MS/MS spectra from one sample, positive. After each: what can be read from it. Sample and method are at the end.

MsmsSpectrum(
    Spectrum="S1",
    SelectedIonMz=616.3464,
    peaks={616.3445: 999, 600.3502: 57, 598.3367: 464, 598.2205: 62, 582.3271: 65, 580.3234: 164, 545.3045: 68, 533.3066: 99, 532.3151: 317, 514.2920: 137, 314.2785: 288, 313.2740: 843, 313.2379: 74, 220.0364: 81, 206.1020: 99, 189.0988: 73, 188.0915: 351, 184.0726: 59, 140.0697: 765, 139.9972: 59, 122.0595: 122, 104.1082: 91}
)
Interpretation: Best ion formula, uncertain: C27H55NO12P+. This spectrum alone may not be enough to confirm it. Confidence 0.59. Eluted at 418 s.
Peak assignments: 122.0595: C7H8NO+ | 140.0697: C7H10NO2+ | 184.0726: C5H15NO4P+ | 188.0915: C8H14NO4+ | 206.1020: C8H16NO5+ | 220.0364: C7H11NO5P+ | 313.2379: C18H33O4+ | 313.2740: C19H37O3+ | 514.2920: C26H45NO7P+ | 533.3066: C23H50O11P+ | 580.3234: C27H51NO10P+ | 598.3367: C27H53NO11P+ | 616.3445: precursor
Ranked candidates for C27H54NO12P [M+H]+: CCCCCCCCCCCCCCCC(=O)OCC(O)COP(=O)(O)OCCNCC1(O)OCC(O)C(O)C1O: 0.18 | CCCCCCCCCCCCCCCC(=O)OC(CO)COP(=O)(O)OCCNCC1(O)OCC(O)C(O)C1O: 0.11 | none of these: 0.71

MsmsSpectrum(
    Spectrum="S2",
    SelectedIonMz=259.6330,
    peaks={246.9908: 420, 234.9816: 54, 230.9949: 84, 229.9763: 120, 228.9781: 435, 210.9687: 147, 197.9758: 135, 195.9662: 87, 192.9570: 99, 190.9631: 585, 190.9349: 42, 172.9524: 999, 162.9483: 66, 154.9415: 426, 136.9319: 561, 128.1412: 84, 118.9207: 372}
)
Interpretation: Reads as inorganic or metal-containing ion. Confidence 0.80. Eluted at 443 s.

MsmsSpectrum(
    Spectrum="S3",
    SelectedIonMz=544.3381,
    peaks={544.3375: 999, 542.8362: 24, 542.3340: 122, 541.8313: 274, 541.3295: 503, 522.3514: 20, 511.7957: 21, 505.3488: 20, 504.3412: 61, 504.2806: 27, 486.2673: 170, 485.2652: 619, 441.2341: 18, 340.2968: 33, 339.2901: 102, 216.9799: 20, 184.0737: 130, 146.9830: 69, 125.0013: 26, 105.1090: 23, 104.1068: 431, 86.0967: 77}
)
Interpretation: Ion C26H52NNaO7P+, likely [M+Na]+ of C26H52NO7P; structure open. Class: Glycerophospholipids. Confidence 0.96. Eluted at 447 s.
Peak assignments: 86.0967: C5H12N+ | 104.1068: C5H14NO+ | 339.2901: C21H39O3+ | 485.2652: C23H43NaO7P+

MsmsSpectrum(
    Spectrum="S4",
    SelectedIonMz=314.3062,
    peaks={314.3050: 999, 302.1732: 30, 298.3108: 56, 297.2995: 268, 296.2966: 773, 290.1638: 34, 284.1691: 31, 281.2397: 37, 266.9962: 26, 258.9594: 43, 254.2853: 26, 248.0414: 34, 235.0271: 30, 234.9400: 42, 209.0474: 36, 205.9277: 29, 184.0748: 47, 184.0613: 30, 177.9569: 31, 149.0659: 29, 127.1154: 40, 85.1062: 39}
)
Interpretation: Best ion formula, uncertain: C19H40NO2+. Eluted at 419 s.

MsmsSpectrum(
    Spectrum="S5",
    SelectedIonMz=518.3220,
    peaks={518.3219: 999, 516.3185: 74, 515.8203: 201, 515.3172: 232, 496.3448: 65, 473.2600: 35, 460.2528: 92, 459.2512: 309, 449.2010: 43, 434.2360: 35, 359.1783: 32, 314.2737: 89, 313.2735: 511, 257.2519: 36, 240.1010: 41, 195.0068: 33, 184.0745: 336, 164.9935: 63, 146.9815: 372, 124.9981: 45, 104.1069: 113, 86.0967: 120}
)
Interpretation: Composition C24H50NNaO7P+; not identified further. This scan alone may not settle the call. Eluted at 425 s.

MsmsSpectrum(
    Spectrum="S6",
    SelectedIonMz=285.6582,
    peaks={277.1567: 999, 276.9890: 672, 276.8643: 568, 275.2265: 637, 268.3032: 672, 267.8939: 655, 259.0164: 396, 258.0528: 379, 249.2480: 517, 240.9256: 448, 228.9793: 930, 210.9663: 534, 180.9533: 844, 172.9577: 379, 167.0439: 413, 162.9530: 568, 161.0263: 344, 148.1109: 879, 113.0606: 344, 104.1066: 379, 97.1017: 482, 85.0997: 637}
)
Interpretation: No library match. No confident formula. Eluted at 438 s.

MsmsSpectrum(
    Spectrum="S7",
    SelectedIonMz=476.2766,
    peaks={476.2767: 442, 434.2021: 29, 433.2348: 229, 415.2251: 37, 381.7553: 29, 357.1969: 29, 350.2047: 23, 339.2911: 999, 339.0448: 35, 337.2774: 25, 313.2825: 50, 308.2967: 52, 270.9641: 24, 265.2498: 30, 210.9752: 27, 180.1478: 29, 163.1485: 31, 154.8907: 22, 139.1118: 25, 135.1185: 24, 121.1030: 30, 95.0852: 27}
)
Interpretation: Composition C21H44NNaO7P+; not identified further. This scan alone may not settle the call. Eluted at 432 s.

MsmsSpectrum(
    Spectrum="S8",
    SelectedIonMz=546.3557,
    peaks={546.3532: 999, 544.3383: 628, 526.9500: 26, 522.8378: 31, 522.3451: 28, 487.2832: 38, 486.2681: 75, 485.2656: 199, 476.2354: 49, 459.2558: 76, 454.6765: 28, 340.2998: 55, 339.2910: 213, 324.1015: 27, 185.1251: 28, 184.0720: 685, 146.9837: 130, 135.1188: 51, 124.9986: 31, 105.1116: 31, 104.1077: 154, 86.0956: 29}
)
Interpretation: Composition C28H53NO7P+; not identified further. This scan alone may not settle the call. Eluted at 439 s.

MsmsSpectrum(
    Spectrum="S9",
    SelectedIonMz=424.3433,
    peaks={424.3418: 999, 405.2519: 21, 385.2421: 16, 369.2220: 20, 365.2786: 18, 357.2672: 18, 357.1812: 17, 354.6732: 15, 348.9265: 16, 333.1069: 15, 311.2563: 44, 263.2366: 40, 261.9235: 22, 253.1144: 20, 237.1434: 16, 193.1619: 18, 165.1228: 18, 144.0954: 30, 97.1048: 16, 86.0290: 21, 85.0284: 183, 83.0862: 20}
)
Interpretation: Best ion formula, uncertain: C25H46NO4+. Class: Fatty Acyls. Confidence 0.79. Eluted at 442 s.
Peak assignments: 83.0862: C6H11+ | 85.0284: C4H5O2+ | 263.2366: C18H31O+ | 424.3418: precursor

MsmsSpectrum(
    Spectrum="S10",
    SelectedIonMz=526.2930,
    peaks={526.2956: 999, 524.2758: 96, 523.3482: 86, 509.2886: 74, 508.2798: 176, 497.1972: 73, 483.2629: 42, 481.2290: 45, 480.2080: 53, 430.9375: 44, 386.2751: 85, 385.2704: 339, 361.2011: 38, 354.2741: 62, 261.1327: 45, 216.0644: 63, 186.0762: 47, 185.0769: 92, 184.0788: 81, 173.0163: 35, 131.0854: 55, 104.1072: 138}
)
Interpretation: Best ion formula, uncertain: C27H45NO7P+. Eluted at 417 s.

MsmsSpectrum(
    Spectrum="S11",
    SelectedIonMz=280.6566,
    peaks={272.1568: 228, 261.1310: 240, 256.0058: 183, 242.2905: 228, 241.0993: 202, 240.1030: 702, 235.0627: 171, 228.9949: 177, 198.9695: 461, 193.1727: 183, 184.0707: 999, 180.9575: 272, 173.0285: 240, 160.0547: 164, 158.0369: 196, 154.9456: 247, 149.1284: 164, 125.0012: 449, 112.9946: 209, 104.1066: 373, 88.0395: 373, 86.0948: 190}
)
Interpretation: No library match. No confident formula. Eluted at 439 s.

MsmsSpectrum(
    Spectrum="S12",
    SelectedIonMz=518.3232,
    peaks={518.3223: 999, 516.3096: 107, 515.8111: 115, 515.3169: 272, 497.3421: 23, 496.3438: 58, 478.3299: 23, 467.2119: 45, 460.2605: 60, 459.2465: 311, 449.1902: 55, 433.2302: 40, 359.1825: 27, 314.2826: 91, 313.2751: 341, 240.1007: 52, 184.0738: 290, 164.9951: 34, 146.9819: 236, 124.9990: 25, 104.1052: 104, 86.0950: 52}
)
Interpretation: Probably LPC 16:0, C24H50NO7P, as [M+Na]+. Confidence 0.83. Eluted at 425 s.
Peak assignments: 146.9819: C2H5NaO4P+ | 459.2465: C21H41NaO7P+ | 478.3299: C24H49NO6P+ | 518.3223: precursor

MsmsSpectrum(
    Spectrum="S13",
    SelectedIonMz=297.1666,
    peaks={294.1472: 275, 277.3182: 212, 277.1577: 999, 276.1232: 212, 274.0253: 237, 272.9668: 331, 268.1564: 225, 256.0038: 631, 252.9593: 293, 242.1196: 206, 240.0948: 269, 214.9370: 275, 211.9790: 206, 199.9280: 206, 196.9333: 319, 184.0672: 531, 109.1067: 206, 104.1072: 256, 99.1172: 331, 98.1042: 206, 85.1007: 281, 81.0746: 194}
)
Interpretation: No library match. No confident formula. Fragments with one fitting formula: 104.1072 C5H14NO+, 99.1172 C7H15+, 85.1007 C6H13+. Commonly read as 104.1072 (choline), though other structures fit. Eluted at 434 s.

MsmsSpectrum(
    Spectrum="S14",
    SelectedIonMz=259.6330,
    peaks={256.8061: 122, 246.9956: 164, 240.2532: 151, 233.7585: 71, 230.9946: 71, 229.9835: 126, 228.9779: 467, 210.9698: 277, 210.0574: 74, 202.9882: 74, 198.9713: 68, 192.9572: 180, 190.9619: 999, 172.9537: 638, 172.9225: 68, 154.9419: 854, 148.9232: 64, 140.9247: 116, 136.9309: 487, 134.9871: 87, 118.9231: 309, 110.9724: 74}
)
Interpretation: Reads as inorganic or metal-containing ion. Confidence 0.80. Eluted at 444 s.

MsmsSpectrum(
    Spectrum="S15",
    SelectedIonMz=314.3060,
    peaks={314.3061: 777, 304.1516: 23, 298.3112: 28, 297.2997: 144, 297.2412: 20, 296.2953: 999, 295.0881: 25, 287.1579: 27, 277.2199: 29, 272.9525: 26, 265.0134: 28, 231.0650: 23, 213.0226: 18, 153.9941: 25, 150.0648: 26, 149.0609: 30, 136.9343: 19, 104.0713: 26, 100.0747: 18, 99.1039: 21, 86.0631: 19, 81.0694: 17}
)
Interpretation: Ion C19H40NO2+, likely [M+H]+ of C19H39NO2; structure open. This scan alone may not settle the call. Confidence 0.71. Eluted at 417 s.
Peak assignments: 296.2953: C19H38NO+ | 314.3061: precursor

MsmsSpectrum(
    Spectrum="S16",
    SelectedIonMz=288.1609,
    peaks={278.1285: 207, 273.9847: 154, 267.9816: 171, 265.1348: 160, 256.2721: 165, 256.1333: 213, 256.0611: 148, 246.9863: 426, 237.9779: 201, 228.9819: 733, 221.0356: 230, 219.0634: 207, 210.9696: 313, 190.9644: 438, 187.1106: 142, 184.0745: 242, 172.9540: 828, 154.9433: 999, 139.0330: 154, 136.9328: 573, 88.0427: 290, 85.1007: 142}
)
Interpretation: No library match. No confident formula. Losses from the precursor: CH4O to 256.1333. Fragments with one fitting formula: 85.1007 C6H13+. Eluted at 428 s.

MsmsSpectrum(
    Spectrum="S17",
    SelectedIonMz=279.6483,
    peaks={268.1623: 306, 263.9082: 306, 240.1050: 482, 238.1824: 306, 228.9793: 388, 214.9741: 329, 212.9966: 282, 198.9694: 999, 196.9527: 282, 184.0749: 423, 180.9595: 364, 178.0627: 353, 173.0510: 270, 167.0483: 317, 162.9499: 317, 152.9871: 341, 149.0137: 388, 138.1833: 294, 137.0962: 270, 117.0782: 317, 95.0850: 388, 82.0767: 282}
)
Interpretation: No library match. No confident formula. Eluted at 419 s.

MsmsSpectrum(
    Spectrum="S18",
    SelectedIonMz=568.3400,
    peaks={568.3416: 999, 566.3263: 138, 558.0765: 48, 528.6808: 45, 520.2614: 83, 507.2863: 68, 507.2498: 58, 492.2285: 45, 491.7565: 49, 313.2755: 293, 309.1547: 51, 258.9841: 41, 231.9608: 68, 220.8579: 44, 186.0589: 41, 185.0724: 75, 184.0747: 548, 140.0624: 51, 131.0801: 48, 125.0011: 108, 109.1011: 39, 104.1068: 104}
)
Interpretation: A weak lead: LPC 22:6, C30H50NO7P, [M+H]+. Confidence 0.56. Eluted at 421 s.
Peak assignments: 104.1068: C5H14NO+ | 109.1011: C8H13+ | 184.0747: C12H10NO+ | 313.2755: C22H35N+• | 507.2863: C28H44O6P+ | 568.3416: precursor

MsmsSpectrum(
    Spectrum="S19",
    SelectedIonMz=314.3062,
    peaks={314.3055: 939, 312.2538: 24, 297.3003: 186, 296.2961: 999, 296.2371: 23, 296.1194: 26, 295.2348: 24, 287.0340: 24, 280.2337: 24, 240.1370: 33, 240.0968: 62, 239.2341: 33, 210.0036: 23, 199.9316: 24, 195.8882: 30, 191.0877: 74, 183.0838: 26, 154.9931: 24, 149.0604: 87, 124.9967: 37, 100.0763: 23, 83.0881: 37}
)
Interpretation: Composition C19H40NO2+; not identified further. This scan alone may not settle the call. Eluted at 418 s.

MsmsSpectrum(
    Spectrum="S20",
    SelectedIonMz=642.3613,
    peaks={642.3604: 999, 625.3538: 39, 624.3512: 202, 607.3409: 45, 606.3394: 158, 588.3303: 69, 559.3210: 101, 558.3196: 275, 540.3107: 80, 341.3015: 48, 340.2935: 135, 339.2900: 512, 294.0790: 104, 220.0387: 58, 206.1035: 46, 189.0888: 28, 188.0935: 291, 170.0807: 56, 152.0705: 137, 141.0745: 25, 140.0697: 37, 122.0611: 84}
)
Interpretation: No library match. No confident formula. Losses from the precursor: H2O to 624.3512, 2 H2O to 606.3394, 3 H2O to 588.3303. Fragments with one fitting formula: 152.0705 C8H10NO2+. Eluted at 431 s.

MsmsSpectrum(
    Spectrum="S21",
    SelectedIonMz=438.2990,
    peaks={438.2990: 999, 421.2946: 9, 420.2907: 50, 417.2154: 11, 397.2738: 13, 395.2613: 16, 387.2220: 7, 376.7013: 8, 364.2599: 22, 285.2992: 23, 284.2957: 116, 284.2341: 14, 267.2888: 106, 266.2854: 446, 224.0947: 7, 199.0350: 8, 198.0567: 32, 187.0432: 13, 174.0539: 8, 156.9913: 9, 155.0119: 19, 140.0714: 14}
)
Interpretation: Composition C21H45NO6P+; not identified further. This scan alone may not settle the call. Eluted at 444 s.

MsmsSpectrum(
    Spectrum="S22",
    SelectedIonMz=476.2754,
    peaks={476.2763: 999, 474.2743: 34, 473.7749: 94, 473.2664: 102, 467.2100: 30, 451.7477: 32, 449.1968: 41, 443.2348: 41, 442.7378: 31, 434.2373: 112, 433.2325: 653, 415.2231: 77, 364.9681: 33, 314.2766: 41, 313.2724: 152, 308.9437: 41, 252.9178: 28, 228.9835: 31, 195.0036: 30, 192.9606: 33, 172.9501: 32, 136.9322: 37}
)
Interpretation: Probably LPE 16:0, C21H44NO7P, as [M+Na]+. Confidence 0.78. Eluted at 429 s.
Peak assignments: 195.0036: C3H9NaO6P+ | 313.2724: C19H37O3+ | 415.2231: C19H37NaO6P+ | 433.2325: C19H39NaO7P+

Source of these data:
Organism or sample type: Mus musculus
Instrument: Bruker impact HD (Q-TOF)
Run details: time: embryonic day 17.5; material: fetal intestine
Dataset: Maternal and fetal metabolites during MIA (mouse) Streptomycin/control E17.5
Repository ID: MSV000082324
